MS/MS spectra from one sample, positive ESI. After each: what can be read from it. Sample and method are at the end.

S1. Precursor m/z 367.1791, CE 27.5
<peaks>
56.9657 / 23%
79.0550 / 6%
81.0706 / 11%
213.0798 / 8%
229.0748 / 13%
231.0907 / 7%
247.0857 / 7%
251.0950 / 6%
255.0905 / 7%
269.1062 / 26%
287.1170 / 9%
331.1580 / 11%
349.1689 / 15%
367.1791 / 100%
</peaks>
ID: Reads as metal adduct ion. Estimated probability 0.56.

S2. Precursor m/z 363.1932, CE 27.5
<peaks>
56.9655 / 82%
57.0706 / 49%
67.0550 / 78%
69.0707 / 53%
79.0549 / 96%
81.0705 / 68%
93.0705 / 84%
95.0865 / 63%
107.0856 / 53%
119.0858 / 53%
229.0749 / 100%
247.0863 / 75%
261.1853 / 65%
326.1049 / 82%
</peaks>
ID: Low-mass fragments fit 119.0858 C9H11+, 107.0856 C8H11+, 93.0705 C7H9+, 81.0705 C6H9+, 79.0549 C6H7+, 57.0706 C4H9+.

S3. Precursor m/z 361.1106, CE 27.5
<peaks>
69.0342 / 2% [C4H5O+]
85.0291 / 6% [C4H5O2+]
97.0289 / 2% [C5H5O2+]
98.9758 / 4%
127.0391 / 2% [C6H7O3+]
137.0594 / 2% [C8H9O2+]
163.0392 / 7% [C9H7O3+]
164.0423 / 9%
179.0345 / 6% [C9H7O4+]
181.0494 / 2% [C9H9O4+]
182.0533 / 3%
275.1123 / 6% [C12H19O7+ (CH3NaO3 lost)]
317.1209 / 37% [C12H22NaO8+ (CO2 lost)]
361.1100 / 100% [C13H22NaO10+ precursor]
</peaks>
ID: Tentative composition C13H22NaO10+. Estimated probability 0.59.

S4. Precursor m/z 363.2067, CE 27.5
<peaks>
67.0551 / 2%
91.0549 / 3%
117.0703 / 3%
118.0654 / 26% [C8H8N+]
119.0858 / 3%
132.0808 / 2%
143.0729 / 2%
144.0809 / 12% [C10H10N+]
146.0601 / 44% [C9H8NO+]
146.0959 / 2%
170.0602 / 4%
176.1435 / 100% [C12H18N+]
188.0707 / 28% [C11H10NO2+]
363.2085 / 32% [C23H27N2O2+ precursor]
</peaks>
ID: Tentative composition C23H27N2O2+. Estimated probability 0.83.

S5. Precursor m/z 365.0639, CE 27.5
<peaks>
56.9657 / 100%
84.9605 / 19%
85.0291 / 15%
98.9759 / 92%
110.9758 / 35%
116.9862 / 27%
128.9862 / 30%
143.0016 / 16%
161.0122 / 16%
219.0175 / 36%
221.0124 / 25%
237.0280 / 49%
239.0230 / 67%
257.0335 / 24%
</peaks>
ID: Reads as calcium adduct ion (CaC11H19NO10+). Estimated probability 0.67.

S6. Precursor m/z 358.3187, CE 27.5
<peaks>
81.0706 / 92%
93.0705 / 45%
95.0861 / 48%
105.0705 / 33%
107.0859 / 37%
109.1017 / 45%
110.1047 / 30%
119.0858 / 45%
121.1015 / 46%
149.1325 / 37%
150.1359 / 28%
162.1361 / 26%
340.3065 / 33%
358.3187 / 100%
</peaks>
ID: Low-mass fragments fit 149.1325 C11H17+, 121.1015 C9H13+, 119.0858 C9H11+, 109.1017 C8H13+, 107.0859 C8H11+, 105.0705 C8H9+, 95.0861 C7H11+, 93.0705 C7H9+, 81.0706 C6H9+.

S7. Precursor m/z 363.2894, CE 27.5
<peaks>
55.0552 / 4% [C4H7+]
67.0551 / 6% [C5H7+]
69.0707 / 7% [C5H9+]
81.0706 / 11% [C6H9+]
93.0706 / 5% [C7H9+]
95.0862 / 9% [C7H11+]
107.0859 / 5% [C8H11+]
109.0651 / 10% [C7H9O+]
109.1017 / 4% [C8H13+]
119.0859 / 4% [C9H11+]
123.0807 / 35% [C8H11O+]
179.1432 / 48% [C12H19O+]
307.2267 / 4% [C19H31O3+ (C4H8 lost)]
363.2895 / 100% [C23H39O3+ precursor]
</peaks>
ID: Tentatively methyl 11-(3,4-dimethyl-5-pentylfuran-2-yl)undec-10-enoate, CCCCCc1oc(C=CCCCCCCCCC(=O)OC)c(C)c1C or a related isomer (C23H38O3, [M+H]+). Estimated probability 0.57.
Chance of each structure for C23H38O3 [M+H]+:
- methyl 11-(3,4-dimethyl-5-pentylfuran-2-yl)undec-10-enoate, CCCCCc1oc(C=CCCCCCCCCC(=O)OC)c(C)c1C (57%)
- other (43%)

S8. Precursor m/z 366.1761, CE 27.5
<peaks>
69.0343 / 57% [C4H5O+]
71.0499 / 12% [C4H7O+]
81.0342 / 37% [C5H5O+]
85.0291 / 61% [C4H5O2+]
87.0083 / 31% [C3H3O3+]
97.0290 / 78% [C5H5O2+]
99.0445 / 29% [C5H7O2+]
105.0187 / 26% [C3H5O4+]
109.0287 / 12% [C6H5O2+]
121.0651 / 11% [C8H9O+]
127.0392 / 100% [C6H7O3+]
145.0497 / 81% [C6H9O4+]
231.0502 / 63%
249.0607 / 31% [C9H13O8+]
</peaks>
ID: Tentatively CCC=CCCOC1OC(COC(=O)CC(=O)O)C(O)C(O)C1O or a related isomer (C15H24O9, [M+NH4]+). Estimated probability 0.51.
Chance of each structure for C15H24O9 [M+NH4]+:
- CCC=CCCOC1OC(COC(=O)CC(=O)O)C(O)C(O)C1O (43%)
- other (57%)

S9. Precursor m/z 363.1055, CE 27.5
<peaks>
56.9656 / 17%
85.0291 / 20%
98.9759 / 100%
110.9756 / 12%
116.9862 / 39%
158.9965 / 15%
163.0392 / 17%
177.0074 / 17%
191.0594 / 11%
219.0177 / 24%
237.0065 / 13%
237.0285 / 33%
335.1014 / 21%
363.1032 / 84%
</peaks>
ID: Low-mass fragments fit 85.0291 C4H5O2+.

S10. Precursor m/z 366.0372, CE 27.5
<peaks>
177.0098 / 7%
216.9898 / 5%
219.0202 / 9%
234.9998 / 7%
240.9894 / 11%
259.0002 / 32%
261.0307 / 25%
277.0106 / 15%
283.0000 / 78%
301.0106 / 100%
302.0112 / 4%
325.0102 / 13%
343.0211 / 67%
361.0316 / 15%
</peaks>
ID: Reads as metal adduct ion. Estimated probability 0.53.

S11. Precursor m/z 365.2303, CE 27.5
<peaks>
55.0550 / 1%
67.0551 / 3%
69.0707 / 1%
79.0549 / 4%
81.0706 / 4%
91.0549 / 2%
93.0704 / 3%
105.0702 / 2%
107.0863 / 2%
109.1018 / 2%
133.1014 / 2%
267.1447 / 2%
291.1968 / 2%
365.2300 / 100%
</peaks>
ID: Low-mass fragments fit 133.1014 C10H13+, 109.1018 C8H13+, 107.0863 C8H11+, 105.0702 C8H9+, 93.0704 C7H9+, 91.0549 C7H7+, 81.0706 C6H9+, 79.0549 C6H7+.

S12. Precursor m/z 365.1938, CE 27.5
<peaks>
56.9657 / 3%
67.0550 / 4% [C5H7+]
79.0549 / 4% [C6H7+]
81.0706 / 4% [C6H9+]
85.0289 / 3% [C4H5O2+]
91.0548 / 3% [C7H7+]
93.0704 / 3% [C7H9+]
97.0292 / 3% [C5H5O2+]
105.0705 / 3% [C8H9+]
267.0907 / 4%
269.1252 / 3%
273.1845 / 3%
285.1010 / 9%
365.1937 / 100% [C18H30NaO6+ precursor]
</peaks>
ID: C18H30NaO6+; most likely C18H30O6 as [M+Na]+. No structure assigned. Estimated probability 0.91.

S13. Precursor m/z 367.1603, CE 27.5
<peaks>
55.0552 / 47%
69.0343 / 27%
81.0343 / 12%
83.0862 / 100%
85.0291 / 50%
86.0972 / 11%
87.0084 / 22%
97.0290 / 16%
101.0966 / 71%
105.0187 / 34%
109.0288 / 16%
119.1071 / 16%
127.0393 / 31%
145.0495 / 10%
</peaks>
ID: Low-mass fragments fit 127.0393 C6H7O3+, 119.1071 C6H15O2+, 109.0288 C6H5O2+, 105.0187 C3H5O4+, 101.0966 C6H13O+, 97.0290 C5H5O2+, 87.0084 C3H3O3+, 86.0972 C5H12N+, 85.0291 C4H5O2+, 83.0862 C6H11+, 81.0343 C5H5O+.

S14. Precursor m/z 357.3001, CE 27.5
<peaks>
55.0551 / 70% [C4H7+]
67.0551 / 85% [C5H7+]
69.0708 / 95% [C5H9+]
81.0706 / 98% [C6H9+]
83.0862 / 77% [C6H11+]
93.0704 / 52% [C7H9+]
95.0862 / 100% [C7H11+]
107.0861 / 53% [C8H11+]
109.1016 / 50% [C8H13+]
121.1015 / 86% [C9H13+]
135.1171 / 65% [C10H15+]
247.2426 / 65% [C18H31+]
265.2529 / 88% [C18H33O+ (C3H8O3 lost)]
339.2897 / 73% [C21H39O3+ (H2O lost)]
</peaks>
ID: A weak lead: MG 18:1, C21H40O4, [M+H]+. Estimated probability 0.51.

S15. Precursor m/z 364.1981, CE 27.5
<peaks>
81.0343 / 4%
136.0619 / 100% [C5H6N5+]
211.1326 / 2%
346.1865 / 2%
364.1979 / 38% [C17H26N5O4+ precursor]
</peaks>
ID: Tentative composition C17H26N5O4+. Estimated probability 0.66.

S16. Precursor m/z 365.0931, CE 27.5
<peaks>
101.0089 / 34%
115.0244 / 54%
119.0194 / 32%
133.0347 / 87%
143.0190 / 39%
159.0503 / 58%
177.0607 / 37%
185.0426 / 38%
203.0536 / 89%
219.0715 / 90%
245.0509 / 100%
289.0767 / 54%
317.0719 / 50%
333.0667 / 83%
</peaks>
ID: Precursor loses CH4O to 333.0667.

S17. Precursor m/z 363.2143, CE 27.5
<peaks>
70.0324 / 1%
70.0362 / 1%
111.0423 / 1% [C4H8NaO2+]
137.0600 / 1% [C8H9O2+]
275.1620 / 10% [C15H24NaO3+ (C4H8O2 lost)]
294.1437 / 2%
363.2144 / 100% [C19H32NaO5+ precursor]
</peaks>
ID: Tentative composition C19H32NaO5+. Estimated probability 0.84.
Chance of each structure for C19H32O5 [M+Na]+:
- CCCC(=O)OCC1(CO)CC(=CCC(C(C)C)C(C)C)C(=O)O1 (46%)
- other (54%)

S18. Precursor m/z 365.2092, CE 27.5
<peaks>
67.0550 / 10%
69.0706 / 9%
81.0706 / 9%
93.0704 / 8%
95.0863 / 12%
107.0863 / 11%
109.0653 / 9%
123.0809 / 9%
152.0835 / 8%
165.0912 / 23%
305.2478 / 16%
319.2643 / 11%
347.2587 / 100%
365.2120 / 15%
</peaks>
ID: Low-mass fragments fit 123.0809 C8H11O+, 109.0653 C7H9O+, 107.0863 C8H11+, 95.0863 C7H11+, 93.0704 C7H9+, 81.0706 C6H9+, 69.0706 C5H9+.

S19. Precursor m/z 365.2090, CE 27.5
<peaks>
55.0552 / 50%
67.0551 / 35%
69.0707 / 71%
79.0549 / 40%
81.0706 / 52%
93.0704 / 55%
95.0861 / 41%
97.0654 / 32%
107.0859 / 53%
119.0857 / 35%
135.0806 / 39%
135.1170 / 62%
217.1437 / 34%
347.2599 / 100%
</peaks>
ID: Low-mass fragments fit 135.1170 C10H15+, 135.0806 C9H11O+, 119.0857 C9H11+, 107.0859 C8H11+, 97.0654 C6H9O+, 95.0861 C7H11+, 93.0704 C7H9+, 81.0706 C6H9+, 79.0549 C6H7+.

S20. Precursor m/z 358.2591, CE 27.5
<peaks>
55.0551 / 45% [C4H7+]
67.0551 / 87% [C5H7+]
69.0707 / 44% [C5H9+]
79.0550 / 63% [C6H7+]
81.0343 / 33% [C5H5O+]
81.0706 / 100% [C6H9+]
91.0548 / 73% [C7H7+]
93.0705 / 62% [C7H9+]
95.0496 / 31% [C6H7O+]
95.0862 / 46% [C7H11+]
105.0704 / 46% [C8H9+]
107.0861 / 36% [C8H11+]
119.0860 / 34% [C9H11+]
133.1015 / 34% [C10H13+]
</peaks>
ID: C19H36NO5+; most likely C19H32O5 as [M+NH4]+. No structure assigned. Estimated probability 0.90.

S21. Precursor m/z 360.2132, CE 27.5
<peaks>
70.0660 / 10% [C4H8N+]
72.0816 / 100% [C4H10N+]
84.0451 / 40% [C4H6NO+]
86.0971 / 86% [C5H12N+]
102.0555 / 25% [C4H8NO2+]
118.0867 / 17% [C5H12NO2+]
132.1022 / 58% [C6H14NO2+]
138.0915 / 13% [C8H12NO+]
163.0391 / 14% [C9H7O3+]
183.1131 / 38% [C9H15N2O2+]
201.1236 / 41% [C9H17N2O3+]
211.1079 / 13% [C10H15N2O3+]
215.1391 / 11% [C10H19N2O3+]
229.1184 / 15% [C10H17N2O4+]
</peaks>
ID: Tentatively Glu-Val-Leu, CC(C)CC(NC(=O)C(NC(=O)C(N)CCC(=O)O)C(C)C)C(=O)O or a related isomer (C16H29N3O6, [M+H]+). Estimated probability 0.52.
Chance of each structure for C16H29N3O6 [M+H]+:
- Glu-Val-Ile, CCC(C)C(NC(=O)C(NC(=O)C(N)CCC(=O)O)C(C)C)C(=O)O (30%)
- Glu-Val-Leu, CC(C)CC(NC(=O)C(NC(=O)C(N)CCC(=O)O)C(C)C)C(=O)O (10%)
- other (60%)

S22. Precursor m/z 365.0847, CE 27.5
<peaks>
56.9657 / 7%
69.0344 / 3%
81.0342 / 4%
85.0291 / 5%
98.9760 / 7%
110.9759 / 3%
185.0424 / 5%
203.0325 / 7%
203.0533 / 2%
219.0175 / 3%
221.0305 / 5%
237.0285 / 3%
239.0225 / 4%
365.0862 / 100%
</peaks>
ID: Reads as calcium adduct ion (CaC9H22N2O9Na+). Estimated probability 0.53.

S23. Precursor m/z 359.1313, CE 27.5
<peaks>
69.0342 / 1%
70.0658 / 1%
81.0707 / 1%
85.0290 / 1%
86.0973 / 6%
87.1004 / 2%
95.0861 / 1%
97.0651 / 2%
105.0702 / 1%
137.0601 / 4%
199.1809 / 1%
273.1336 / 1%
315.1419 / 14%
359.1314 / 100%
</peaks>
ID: Precursor loses CO2 to 315.1419. Low-mass fragments fit 105.0702 C8H9+, 97.0651 C6H9O+, 95.0861 C7H11+, 85.0290 C4H5O2+, 70.0658 C4H8N+, 69.0342 C4H5O+.

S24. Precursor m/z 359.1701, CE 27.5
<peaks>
55.0551 / 23% [C4H7+]
67.0551 / 23% [C5H7+]
69.0343 / 47% [C4H5O+]
69.0707 / 100% [C5H9+]
81.0342 / 29% [C5H5O+]
81.0705 / 34% [C6H9+]
85.0291 / 24% [C4H5O2+]
93.0704 / 30% [C7H9+]
95.0861 / 24% [C7H11+]
105.0704 / 21% [C8H9+]
107.0860 / 24% [C8H11+]
111.0809 / 46% [C7H11O+]
237.1487 / 22% [C14H21O3+]
323.1499 / 34% [C17H23O6+ (2 H2O lost)]
</peaks>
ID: C17H27O8+; most likely C17H26O8 as [M+H]+. No structure assigned. Estimated probability 0.87.

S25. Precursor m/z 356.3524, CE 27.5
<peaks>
55.0551 / 7% [C4H7+]
57.0708 / 2% [C4H9+]
58.0660 / 1%
69.0707 / 6% [C5H9+]
70.0660 / 10% [C4H8N+]
71.0862 / 1% [C5H11+]
83.0863 / 3% [C6H11+]
88.0763 / 15% [C4H10NO+]
97.1017 / 1% [C7H13+]
102.0919 / 3% [C5H12NO+]
106.0867 / 8% [C4H12NO2+]
312.3269 / 1% [C20H42NO+ (C2H4O lost)]
338.3418 / 7% [C22H44NO+ (H2O lost)]
356.3523 / 100% [C22H46NO2+ precursor]
</peaks>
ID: Likely n-oleyldiethanolamine, CCCCCCCCC=CCCCCCCCCN(CCO)CCO or a close isomer (C22H45NO2, [M+H]+). Estimated probability 0.72.
Chance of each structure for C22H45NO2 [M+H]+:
- n-oleyldiethanolamine, CCCCCCCCC=CCCCCCCCCN(CCO)CCO (72%)
- other (28%)

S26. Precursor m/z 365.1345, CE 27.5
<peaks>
176.0708 / 7% [C10H10NO2+]
203.0817 / 15% [C11H11N2O2+]
217.0980 / 14% [C12H13N2O2+]
227.0818 / 14% [C13H11N2O2+]
241.0976 / 10% [C14H13N2O2+]
245.0925 / 39% [C13H13N2O3+]
259.1078 / 12% [C14H15N2O3+]
263.1031 / 21% [C13H15N2O4+]
287.1026 / 19% [C15H15N2O4+ (C2H6O3 lost)]
291.0976 / 7% [C14H15N2O5+ (C3H6O2 lost)]
305.1134 / 68% [C15H17N2O5+ (C2H4O2 lost)]
323.1239 / 18% [C15H19N2O6+ (C2H2O lost)]
333.1083 / 20% [C16H17N2O6+ (CH4O lost)]
365.1346 / 100% [C17H21N2O7+ precursor]
</peaks>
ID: C17H21N2O7+; most likely C17H20N2O7 as [M+H]+. No structure assigned. Estimated probability 0.87.

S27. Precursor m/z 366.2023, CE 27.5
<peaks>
60.0453 / 28% [C2H6NO+]
86.0971 / 82% [C5H12N+]
87.0560 / 17% [C3H7N2O+]
120.0811 / 93% [C8H10N+]
128.1072 / 11% [C7H14NO+]
132.1022 / 8% [C6H14NO2+]
162.0915 / 5% [C10H12NO+]
166.0866 / 16% [C9H12NO2+]
173.1286 / 100% [C8H17N2O2+]
201.1235 / 33% [C9H17N2O3+]
207.1131 / 20% [C11H15N2O2+]
219.1342 / 12% [C9H19N2O4+]
235.1078 / 15% [C12H15N2O3+]
361.0222 / 5%
</peaks>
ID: Tentatively Ser-Leu-Phe, CC(C)CC(NC(=O)C(N)CO)C(=O)NC(Cc1ccccc1)C(=O)O or a related isomer (C18H27N3O5, [M+H]+). Estimated probability 0.53.
Chance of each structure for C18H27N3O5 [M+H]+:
- Ser-Leu-Phe, CC(C)CC(NC(=O)C(N)CO)C(=O)NC(Cc1ccccc1)C(=O)O (26%)
- Ser-Ile-Phe, CCC(C)C(NC(=O)C(N)CO)C(=O)NC(Cc1ccccc1)C(=O)O (7%)
- other (67%)

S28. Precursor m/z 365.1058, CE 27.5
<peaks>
101.0089 / 12%
119.0193 / 9%
133.0347 / 16%
143.0190 / 12% [C2H7O7+]
159.0503 / 10%
161.0296 / 9%
173.0295 / 10% [C3H9O8+]
185.0293 / 12% [C4H9O8+]
185.0426 / 15% [C6H10NaO5+]
203.0534 / 40% [C6H12NaO6+]
219.0716 / 15%
245.0509 / 37% [C6H13O10+]
333.0665 / 13%
365.1057 / 100% [C12H22NaO11+ precursor]
</peaks>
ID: Tentative composition C12H22NaO11+. Likely class: Organooxygen compounds. Estimated probability 0.86.

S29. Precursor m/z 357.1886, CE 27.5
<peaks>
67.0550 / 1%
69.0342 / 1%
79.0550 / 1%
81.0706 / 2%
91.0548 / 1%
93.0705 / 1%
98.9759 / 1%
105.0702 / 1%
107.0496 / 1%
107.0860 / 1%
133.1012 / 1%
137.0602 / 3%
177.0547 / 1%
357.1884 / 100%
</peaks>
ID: Low-mass fragments fit 137.0602 C8H9O2+, 133.1012 C10H13+, 107.0860 C8H11+, 107.0496 C7H7O+, 105.0702 C8H9+, 93.0705 C7H9+, 91.0548 C7H7+, 81.0706 C6H9+, 79.0550 C6H7+, 69.0342 C4H5O+.

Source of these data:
Species named by the depositors: Calystegia hederacea
MS platform: Q Exactive
Study: Reference metabolome of Calystegia hederacea, several tissues, redundant spectra removed
